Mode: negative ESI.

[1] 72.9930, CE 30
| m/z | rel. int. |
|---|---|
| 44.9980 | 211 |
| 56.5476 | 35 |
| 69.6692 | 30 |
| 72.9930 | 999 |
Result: Composition C2HO3-; not identified further. A better scan would help confirm this. tR 18 s.
Annotated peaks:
- m/z 44.9980 CHO2-
- m/z 72.9930 C2HO3- (precursor)
Possible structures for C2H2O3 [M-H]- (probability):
- glyoxylate, O=CC(=O)O: 19%
- none of these: 81%

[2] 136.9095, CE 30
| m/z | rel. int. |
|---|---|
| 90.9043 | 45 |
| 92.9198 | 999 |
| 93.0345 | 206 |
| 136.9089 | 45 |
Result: Precursor loses CO2 to 92.9198. tR 18 s.

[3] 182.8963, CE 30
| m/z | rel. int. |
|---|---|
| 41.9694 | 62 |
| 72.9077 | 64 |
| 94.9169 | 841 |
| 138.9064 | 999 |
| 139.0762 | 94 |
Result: Precursor loses CO2 to 138.9064. tR 18 s.

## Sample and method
Source: Mus musculus
Acquired on: Thermo Orbitrap Exploris 120
Dose: 24 mg/kg
Extract: 80% methanol-water
Time: 8 weeks
Treatment: sodium fluoride (gavage)
Material: ileal contents
Strain: C57BL/6J
Project: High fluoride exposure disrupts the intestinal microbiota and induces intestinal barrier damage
